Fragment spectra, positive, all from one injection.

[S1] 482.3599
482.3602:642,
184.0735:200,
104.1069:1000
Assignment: Likely the lipid LPC O-16:0 (C24H52NO6P, [M+H]+). Estimated probability 0.84. It comes off at 8.4 min.
Annotated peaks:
- 104.1069 C5H14NO+
- 184.0735 C5H15NO4P+
- 482.3602 precursor

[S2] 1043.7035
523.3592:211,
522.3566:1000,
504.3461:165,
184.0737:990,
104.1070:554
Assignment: Composition C52H105N2O14P2+; not identified further. Estimated probability 0.99. It comes off at 7.8 min.
Annotated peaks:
- 104.1070 C5H14NO+
- 184.0737 C5H15NO4P+

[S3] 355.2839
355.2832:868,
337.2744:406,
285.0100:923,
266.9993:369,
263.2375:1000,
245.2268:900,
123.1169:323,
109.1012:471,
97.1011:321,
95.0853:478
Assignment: Likely the lipid MG 18:2 (C21H38O4, [M+H]+). Estimated probability 0.79. It comes off at 8.7 min.
Annotated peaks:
- 95.0853 C7H11+
- 97.1011 C7H13+
- 109.1012 C8H13+
- 123.1169 C9H15+
- 245.2268 C18H29+
- 263.2375 C18H31O+ loss of C3H8O3
- 337.2744 C21H37O3+ loss of H2O
- 355.2832 precursor

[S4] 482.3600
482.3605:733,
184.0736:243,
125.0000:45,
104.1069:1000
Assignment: Likely the lipid LPC O-16:0 (C24H52NO6P, [M+H]+). Estimated probability 0.84. It comes off at 8.3 min.
Annotated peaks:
- 104.1069 C5H14NO+
- 125.0000 C2H6O4P+
- 184.0736 C5H15NO4P+
- 482.3605 precursor

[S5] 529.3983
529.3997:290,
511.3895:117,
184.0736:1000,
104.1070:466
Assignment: Precursor loses H2O to 511.3895. Formula candidates: C32H53N2O4+, score 0.73; C25H58N2O7P+, score 0.24. If right, neutral C32H52N2O4, [M+H]+. If C32H53N2O4+: peaks explained: 511.3895 C32H51N2O3+, 104.1070 C5H14NO+. It comes off at 7.9 min.

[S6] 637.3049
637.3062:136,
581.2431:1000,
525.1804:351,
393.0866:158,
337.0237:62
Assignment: Tentative composition C33H51O8P2+. Another ion of the same compound would help confirm this. Estimated probability 0.72. It comes off at 8.1 min.
Annotated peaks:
- 337.0237 C11H15O8P2+
- 393.0866 C15H23O8P2+
- 525.1804 C25H35O8P2+
- 581.2431 C29H43O8P2+ loss of C4H8
- 637.3062 precursor

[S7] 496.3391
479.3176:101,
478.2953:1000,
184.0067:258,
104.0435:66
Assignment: Composition C24H51NO7P+; not identified further. A better scan would help confirm this. Much of the strong signal is not assigned to this ion. It comes off at 8.5 min.

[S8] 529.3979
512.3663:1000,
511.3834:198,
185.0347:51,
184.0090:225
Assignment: Tentative composition C32H53N2O4+. A better scan would help confirm this. It comes off at 7.9 min.

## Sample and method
Instrument: LTQ Velos ETD
Run type: pooled QC
Method: LC-MS/MS lipidomics positive mode
Dataset: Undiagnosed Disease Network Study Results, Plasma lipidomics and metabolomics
